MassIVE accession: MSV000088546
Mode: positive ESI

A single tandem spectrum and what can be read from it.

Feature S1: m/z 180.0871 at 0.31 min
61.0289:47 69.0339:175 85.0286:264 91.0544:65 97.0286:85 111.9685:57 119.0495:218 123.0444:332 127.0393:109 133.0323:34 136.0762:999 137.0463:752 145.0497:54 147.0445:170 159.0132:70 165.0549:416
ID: Ion formula probably C6H14NO5+. A better scan would help confirm this. Much of the strong signal is not assigned to this ion.
